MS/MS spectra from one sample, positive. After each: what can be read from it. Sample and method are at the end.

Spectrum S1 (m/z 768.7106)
565.5355:5 523.4675:24[C33H63O4+] 495.4211:27 357.1959:8 211.2046:48[C14H27O+] 137.1308:33[C10H17+] 123.1163:8[C9H15+] 111.1221:30 109.0995:53[C8H13+] 97.0999:17[C7H13+] 95.0827:100 93.0606:9 85.0996:47[C6H13+] 81.0714:50[C6H9+] 67.0534:80[C5H7+] 57.0296:18
ID: Ion formula probably C47H94NO6+. Class: Glycerolipids. Confidence 0.88. Observed at 33.5 min.

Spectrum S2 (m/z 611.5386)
387.3360:4 357.3225:6 351.2984:4[C21H39N2O2+] 305.2908:7 276.2706:6[C19H34N+] 264.2632:7 159.0727:6 116.0709:18[C5H10NO2+] 115.0876:100[C5H11N2O+] 113.0734:6 93.0712:5[C7H9+] 81.0719:17[C6H9+] 71.0496:10[C4H7O+] 70.0642:65[C4H8N+] 57.0699:13[C4H9+] 55.0168:12[C3H3O+] 51.0249:5[C4H3+]
ID: Ion formula probably C36H71N2O5+. Confidence 0.69. Observed at 33.5 min.

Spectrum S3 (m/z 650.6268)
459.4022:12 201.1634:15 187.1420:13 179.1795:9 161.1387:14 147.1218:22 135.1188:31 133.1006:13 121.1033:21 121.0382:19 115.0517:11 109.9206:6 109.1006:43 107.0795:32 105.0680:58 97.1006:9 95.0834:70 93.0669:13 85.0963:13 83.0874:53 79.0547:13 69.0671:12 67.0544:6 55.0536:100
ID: Small ions: 135.1188 C10H15+, 97.1006 C7H13+, 83.0874 C6H11+, 55.0536 C4H7+. No formula scored well. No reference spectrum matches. Observed at 33.6 min.

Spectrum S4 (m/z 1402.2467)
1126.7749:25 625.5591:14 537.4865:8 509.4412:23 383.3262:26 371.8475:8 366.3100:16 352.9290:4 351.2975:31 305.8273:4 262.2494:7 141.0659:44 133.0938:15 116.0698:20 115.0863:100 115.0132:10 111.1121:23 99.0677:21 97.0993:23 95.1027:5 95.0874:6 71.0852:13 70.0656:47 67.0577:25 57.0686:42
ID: Small ions: 116.0698 C5H10NO2+, 115.0863 C5H11N2O+, 95.0874 C7H11+, 71.0852 C5H11+, 70.0656 C4H8N+, 57.0686 C4H9+. Possible markers: 70.0656 (proline immonium). No formula scored well. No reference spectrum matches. Observed at 33.6 min.

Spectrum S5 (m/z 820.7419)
549.4931:7[C35H65O4+] 339.2927:16 313.2783:4 285.2394:10[C17H33O3+] 265.2547:17[C18H33O+] 163.1405:7 149.1282:36 125.0933:23 121.0993:26 109.1020:28[C8H13+] 99.1180:13[C7H15+] 95.0853:27[C7H11+] 93.0779:38 85.1018:10[C6H13+] 85.0604:21 83.0840:19[C6H11+] 74.0941:29 71.0860:31[C5H11+] 71.0454:25 69.0707:48[C5H9+] 67.0520:11 57.0698:100[C4H9+]
ID: Ion formula probably C51H98NO6+. Observed at 33.6 min.

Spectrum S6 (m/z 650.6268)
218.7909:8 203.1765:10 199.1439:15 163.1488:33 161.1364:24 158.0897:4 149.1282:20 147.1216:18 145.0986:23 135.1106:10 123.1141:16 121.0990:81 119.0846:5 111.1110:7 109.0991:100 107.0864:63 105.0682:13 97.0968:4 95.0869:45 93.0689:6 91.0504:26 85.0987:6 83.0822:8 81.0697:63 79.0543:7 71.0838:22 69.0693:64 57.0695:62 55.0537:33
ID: Small ions: 107.0864 C8H11+, 95.0869 C7H11+, 71.0838 C5H11+, 69.0693 C5H9+, 57.0695 C4H9+, 55.0537 C4H7+. No formula scored well. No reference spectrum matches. Observed at 33.4 min.

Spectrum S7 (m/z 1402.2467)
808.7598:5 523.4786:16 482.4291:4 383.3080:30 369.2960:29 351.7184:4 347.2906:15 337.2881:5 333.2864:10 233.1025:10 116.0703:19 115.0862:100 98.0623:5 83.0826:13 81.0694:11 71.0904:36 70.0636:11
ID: Small ions: 116.0703 C5H10NO2+, 115.0862 C5H11N2O+, 70.0636 C4H8N+. No formula scored well. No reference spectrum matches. Observed at 33.6 min.

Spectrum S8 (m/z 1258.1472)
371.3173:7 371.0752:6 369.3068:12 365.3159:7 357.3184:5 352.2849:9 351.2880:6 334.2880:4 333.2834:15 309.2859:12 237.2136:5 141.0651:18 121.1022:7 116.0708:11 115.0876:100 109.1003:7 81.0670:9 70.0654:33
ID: Small ions: 121.1022 C9H13+, 116.0708 C5H10NO2+, 115.0876 C5H11N2O+, 70.0654 C4H8N+. Possible markers: 70.0654 (proline immonium). No formula scored well. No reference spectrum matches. Observed at 33.6 min.

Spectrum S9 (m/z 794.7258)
535.3369:4 495.6969:5 321.2233:8[C23H29O+] 313.2813:10 211.1950:11 135.1147:25 111.1099:11 111.0810:24[C7H11O+] 109.1021:33[C8H13+] 97.0985:15 95.0894:18 85.1007:100[C6H13+] 83.0858:5[C6H11+] 71.0850:5[C5H11+] 67.0520:11 57.0694:34[C4H9+]
ID: Ion formula probably C49H96NO6+. Observed at 33.5 min.

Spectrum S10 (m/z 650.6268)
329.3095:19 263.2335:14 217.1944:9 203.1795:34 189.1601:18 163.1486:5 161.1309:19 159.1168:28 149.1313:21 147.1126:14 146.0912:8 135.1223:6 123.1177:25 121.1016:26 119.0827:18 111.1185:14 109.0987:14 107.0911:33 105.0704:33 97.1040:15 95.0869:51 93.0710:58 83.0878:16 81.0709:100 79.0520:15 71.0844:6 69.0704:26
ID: Small ions: 123.1177 C9H15+, 111.1185 C8H15+, 95.0869 C7H11+, 93.0710 C7H9+, 81.0709 C6H9+, 71.0844 C5H11+, 69.0704 C5H9+. No formula scored well. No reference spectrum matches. Observed at 33.6 min.

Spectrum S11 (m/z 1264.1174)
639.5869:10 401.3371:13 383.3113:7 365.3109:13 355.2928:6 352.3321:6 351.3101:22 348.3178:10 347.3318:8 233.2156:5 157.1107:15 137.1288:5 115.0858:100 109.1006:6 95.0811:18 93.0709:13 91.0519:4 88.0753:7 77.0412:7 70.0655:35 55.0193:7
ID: Small ions: 115.0858 C5H11N2O+, 93.0709 C7H9+, 88.0753 C4H10NO+, 70.0655 C4H8N+, 55.0193 C3H3O+. Possible markers: 70.0655 (proline immonium). No formula scored well. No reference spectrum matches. Observed at 33.6 min.

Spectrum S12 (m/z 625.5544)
371.3337:4 351.3091:4 141.0654:6[C6H9N2O2+] 116.0708:14[C5H10NO2+] 115.0865:100[C5H11N2O+] 71.0455:5 70.0658:44[C4H8N+] 69.0712:6[C5H9+] 55.0149:4
ID: Ion C37H73N2O5+, likely [M+H]+ of C37H72N2O5; structure open. Class: Carboxylic acids and derivatives. Confidence 0.95. Observed at 33.4 min.
Possible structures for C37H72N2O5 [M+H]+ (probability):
Ornithine-containing lipid, CC(C)CCCCCCCCCCCC(=O)OC(CCCCCCCCCCCC(C)C)CC(=O)NC(CCCN)C(=O)O 0.13
none of these 0.87

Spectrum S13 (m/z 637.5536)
383.3226:19 366.2938:7 352.2898:12 333.2878:24 309.2952:11 283.2609:5[C18H35O2+] 141.0609:14 133.1044:7 115.0865:100[C5H11N2O+] 114.0551:5[C5H8NO2+] 109.0949:9 97.0652:9[C6H9O+] 93.0709:9[C7H9+] 85.0976:6 81.0715:7[C6H9+] 70.0665:18[C4H8N+] 57.0679:5
ID: Ion formula probably C38H73N2O5+. Class: Carboxylic acids and derivatives. Confidence 0.60. Observed at 33.5 min.

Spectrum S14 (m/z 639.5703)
383.3290:8[C22H43N2O3+] 371.3261:8[C21H43N2O3+] 366.2962:7 365.3304:10 333.2946:5 250.2588:6 116.0681:17 115.0875:100[C5H11N2O+] 113.0702:8[C5H9N2O+] 99.0581:5 95.0839:7[C7H11+] 83.0881:5 71.0636:5 70.0667:75[C4H8N+] 57.0709:4[C4H9+]
ID: Ion C38H75N2O5+, likely [M+H]+ of C38H74N2O5; structure open. Class: Carboxylic acids and derivatives. Confidence 0.94. Observed at 33.7 min.
Possible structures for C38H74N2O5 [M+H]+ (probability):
CCCCCCCCCCCCCCCCC(=O)OC(CCCCCCCCCCCCC)CC(=O)NC(CCCN)C(=O)O (in silico) 0.08
CCCCCCCCCCCCCCCCC(=O)OC(CCCCCCCC)CCCCCCC(=O)NC(CCCN)C(=O)O 0.03
CC(C)CCCCCCCCCCCCCC(=O)OC(CCCCCCCCCCC(C)C)CC(=O)NC(CCCN)C(=O)O (in silico) 0.03
none of these 0.86

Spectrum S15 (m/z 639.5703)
369.3006:6[C22H41O4+] 366.3024:12[C22H40NO3+] 352.2839:8[C21H38NO3+] 324.2942:11 255.2520:10 237.2168:9 233.2311:5 149.1316:10[C11H17+] 129.1072:5 123.1182:8[C9H15+] 116.0700:16[C5H10NO2+] 115.0867:100[C5H11N2O+] 115.0543:4[C9H7+] 113.1299:5 95.0826:9 79.0529:5[C6H7+] 70.0657:44[C4H8N+]
ID: Ion C38H75N2O5+, likely [M+H]+ of C38H74N2O5; structure open. Class: Carboxylic acids and derivatives. Confidence 0.93. Observed at 33.5 min.
Possible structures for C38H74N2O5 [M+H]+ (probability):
CCCCCCCCCCCCCCCCC(=O)OC(CCCCCCCCCCCCC)CC(=O)NC(CCCN)C(=O)O (in silico) 0.08
CCCCCCCCCCCCCCCCC(=O)OC(CCCCCCCC)CCCCCCC(=O)NC(CCCN)C(=O)O 0.03
CC(C)CCCCCCCCCCCCCC(=O)OC(CCCCCCCCCCC(C)C)CC(=O)NC(CCCN)C(=O)O (in silico) 0.03
none of these 0.86

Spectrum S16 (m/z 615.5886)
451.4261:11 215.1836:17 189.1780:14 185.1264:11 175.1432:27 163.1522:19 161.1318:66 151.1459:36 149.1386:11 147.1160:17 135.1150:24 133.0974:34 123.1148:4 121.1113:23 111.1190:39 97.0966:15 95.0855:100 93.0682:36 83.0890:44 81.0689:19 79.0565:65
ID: A weak lead: CE 18:1, C45H78O2, [M+H-2H2O]+. Some main peaks are unassigned, so the spectrum may be mixed. Observed at 33.5 min.

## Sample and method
Sample origin: Streptomyces sp.
Instrument: 6530A Q-TOF LC/MS
Study design: Extracts of environmental Streptomyces and Nocardia actinobacterial isolates from Mexico were profiled by LC-MS/MS for natural products discovery. The design is a survey of isolates without treatment groups.
Preparation in this study: Bacterial extracts at 300 ng/uL, 2 uL injection, reverse phase C18 LC, positive electrospray ionization on an Agilent 6530A Q-TOF.
Strain: CC228A
Latitude and longitude as deposited: 26.59 N, 102.03 W
Project: Mexican Actinobacterial Isolates
